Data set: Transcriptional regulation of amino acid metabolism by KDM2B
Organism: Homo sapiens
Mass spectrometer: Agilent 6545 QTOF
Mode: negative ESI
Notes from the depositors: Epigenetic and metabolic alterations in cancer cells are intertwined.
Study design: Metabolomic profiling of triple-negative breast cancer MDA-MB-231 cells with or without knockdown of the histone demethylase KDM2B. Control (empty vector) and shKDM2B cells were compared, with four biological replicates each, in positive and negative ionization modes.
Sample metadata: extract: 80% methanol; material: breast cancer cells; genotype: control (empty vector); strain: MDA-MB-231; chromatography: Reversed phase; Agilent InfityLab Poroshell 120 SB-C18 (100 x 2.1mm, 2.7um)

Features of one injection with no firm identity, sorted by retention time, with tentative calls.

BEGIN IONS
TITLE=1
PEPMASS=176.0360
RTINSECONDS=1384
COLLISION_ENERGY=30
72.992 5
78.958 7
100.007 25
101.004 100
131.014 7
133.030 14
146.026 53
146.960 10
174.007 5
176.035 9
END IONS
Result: Precursor loses HNCO to 133.030, C2H5NO2 to 101.004.

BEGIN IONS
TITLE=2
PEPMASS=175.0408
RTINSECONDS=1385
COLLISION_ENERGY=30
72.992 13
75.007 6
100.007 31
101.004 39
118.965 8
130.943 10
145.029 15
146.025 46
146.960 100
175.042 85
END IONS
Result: Precursor loses CH2O to 145.029, C2H5NO2 to 100.007.

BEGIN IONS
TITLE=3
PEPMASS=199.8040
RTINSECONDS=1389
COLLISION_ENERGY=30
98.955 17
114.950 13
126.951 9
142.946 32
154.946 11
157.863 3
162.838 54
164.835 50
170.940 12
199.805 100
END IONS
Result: Reads as inorganic or metal-containing ion. (p = 0.80)

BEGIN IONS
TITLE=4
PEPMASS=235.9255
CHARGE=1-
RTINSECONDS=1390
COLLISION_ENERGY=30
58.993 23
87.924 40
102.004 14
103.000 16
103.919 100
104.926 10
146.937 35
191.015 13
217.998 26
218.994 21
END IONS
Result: Reads as inorganic or metal-containing ion. (p = 0.80)

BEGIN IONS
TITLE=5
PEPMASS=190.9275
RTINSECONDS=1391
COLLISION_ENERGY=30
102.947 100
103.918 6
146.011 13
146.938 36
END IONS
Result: Reads as inorganic or metal-containing ion. (p = 0.80)

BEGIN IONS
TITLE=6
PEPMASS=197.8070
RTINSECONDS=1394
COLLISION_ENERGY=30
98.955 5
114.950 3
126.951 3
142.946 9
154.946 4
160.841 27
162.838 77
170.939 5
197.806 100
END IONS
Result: Reads as inorganic or metal-containing ion. (p = 0.80)

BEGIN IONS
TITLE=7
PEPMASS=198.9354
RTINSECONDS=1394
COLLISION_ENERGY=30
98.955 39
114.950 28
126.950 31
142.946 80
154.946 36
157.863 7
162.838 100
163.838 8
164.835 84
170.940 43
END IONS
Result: Reads as inorganic or metal-containing ion. (p = 0.80)

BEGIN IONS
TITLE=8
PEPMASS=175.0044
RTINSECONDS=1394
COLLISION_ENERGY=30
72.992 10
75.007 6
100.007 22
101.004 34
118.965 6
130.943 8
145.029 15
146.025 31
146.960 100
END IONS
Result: Precursor loses C2H2O3 to 101.004.

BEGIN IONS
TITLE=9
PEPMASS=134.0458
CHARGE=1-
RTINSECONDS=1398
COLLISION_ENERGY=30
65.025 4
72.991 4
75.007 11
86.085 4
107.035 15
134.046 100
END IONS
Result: Tentative composition C4H8NO4-. This scan alone may not settle the call.

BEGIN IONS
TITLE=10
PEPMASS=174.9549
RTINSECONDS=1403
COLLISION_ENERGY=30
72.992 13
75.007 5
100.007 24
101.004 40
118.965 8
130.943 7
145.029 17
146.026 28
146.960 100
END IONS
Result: Precursor loses CO to 146.960.

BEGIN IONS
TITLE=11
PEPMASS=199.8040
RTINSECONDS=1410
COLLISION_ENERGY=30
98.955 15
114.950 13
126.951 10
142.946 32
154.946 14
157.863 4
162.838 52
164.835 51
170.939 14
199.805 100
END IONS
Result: Reads as inorganic or metal-containing ion. (p = 0.80)

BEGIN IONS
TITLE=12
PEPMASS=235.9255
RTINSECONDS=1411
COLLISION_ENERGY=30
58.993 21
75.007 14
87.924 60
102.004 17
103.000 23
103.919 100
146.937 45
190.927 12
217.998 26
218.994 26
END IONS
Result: Reads as inorganic or metal-containing ion. (p = 0.80)

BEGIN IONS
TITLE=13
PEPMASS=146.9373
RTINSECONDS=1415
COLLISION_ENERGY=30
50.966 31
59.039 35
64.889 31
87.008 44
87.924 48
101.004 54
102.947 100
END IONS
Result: Reads as inorganic or metal-containing ion. This scan alone may not settle the call. (p = 0.78)

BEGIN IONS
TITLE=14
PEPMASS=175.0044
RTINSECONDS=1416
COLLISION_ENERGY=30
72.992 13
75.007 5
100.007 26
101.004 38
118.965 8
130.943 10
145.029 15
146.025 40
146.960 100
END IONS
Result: Precursor loses C2H2O3 to 101.004.

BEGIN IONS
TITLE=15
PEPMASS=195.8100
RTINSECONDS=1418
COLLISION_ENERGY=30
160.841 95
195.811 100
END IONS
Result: Reads as inorganic or metal-containing ion. (p = 0.80)

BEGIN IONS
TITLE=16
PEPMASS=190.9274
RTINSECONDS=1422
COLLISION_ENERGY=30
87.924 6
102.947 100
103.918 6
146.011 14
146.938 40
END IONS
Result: Reads as inorganic or metal-containing ion. (p = 0.80)

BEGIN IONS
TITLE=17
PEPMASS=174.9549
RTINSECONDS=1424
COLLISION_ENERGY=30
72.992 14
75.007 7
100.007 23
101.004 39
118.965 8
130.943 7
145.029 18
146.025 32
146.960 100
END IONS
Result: Precursor loses CO to 146.960.

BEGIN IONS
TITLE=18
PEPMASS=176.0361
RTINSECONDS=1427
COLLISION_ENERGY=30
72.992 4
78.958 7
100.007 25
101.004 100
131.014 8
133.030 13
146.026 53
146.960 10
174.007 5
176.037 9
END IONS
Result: Precursor loses HNCO to 133.030, C2H5NO2 to 101.004.

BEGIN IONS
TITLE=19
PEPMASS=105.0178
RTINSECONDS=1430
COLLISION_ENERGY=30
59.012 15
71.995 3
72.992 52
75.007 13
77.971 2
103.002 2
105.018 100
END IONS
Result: Precursor loses CH2O to 75.007, CH4O to 72.992, CH2O2 to 59.012.

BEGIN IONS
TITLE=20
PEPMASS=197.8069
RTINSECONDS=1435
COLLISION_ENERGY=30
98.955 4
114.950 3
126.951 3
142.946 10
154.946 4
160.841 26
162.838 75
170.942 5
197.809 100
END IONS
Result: Reads as inorganic or metal-containing ion. (p = 0.80)

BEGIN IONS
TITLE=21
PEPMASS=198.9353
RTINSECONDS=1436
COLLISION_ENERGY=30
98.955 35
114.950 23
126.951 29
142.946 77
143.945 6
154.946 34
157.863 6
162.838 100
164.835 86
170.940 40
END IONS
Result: Reads as inorganic or metal-containing ion. (p = 0.80)

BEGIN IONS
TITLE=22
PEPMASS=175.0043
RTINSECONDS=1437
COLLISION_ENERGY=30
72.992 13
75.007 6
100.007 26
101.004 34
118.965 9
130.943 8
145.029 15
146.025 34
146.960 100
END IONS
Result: Precursor loses C2H2O3 to 101.004.

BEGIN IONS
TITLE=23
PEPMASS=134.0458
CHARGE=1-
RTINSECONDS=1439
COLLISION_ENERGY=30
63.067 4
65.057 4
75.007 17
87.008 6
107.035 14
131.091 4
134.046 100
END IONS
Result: The ion is C4H8NO4-. This scan alone may not settle the call.

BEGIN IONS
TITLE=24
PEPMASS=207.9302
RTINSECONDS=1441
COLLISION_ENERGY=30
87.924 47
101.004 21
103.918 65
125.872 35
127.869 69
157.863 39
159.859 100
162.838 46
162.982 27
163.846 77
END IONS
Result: Reads as inorganic or metal-containing ion. (p = 0.80)

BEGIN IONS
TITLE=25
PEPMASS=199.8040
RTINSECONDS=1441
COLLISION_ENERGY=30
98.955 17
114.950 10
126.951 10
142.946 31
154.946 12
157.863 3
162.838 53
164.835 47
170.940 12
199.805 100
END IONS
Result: Reads as inorganic or metal-containing ion. (p = 0.80)

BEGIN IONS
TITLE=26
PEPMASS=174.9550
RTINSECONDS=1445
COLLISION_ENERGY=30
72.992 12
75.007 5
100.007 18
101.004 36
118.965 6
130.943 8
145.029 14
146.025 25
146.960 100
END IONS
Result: Precursor loses CO to 146.960.

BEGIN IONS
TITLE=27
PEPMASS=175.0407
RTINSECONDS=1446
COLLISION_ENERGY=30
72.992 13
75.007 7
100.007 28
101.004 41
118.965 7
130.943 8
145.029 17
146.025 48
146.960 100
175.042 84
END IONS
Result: Precursor loses CH2O to 145.029, C2H5NO2 to 100.007.

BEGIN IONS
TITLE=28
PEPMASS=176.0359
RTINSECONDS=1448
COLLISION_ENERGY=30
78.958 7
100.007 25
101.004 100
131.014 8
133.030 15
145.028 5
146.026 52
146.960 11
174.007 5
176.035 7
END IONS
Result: Precursor loses HNCO to 133.030, C2H5NO2 to 101.004.

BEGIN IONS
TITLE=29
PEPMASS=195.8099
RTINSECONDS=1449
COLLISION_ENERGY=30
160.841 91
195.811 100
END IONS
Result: Reads as inorganic or metal-containing ion. (p = 0.80)

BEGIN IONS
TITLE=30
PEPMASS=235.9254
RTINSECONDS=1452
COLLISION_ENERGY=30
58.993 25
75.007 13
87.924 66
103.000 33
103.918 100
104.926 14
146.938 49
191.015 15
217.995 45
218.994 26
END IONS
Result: Likely iron adduct ion: FeC4H4O8-. (p = 0.72)
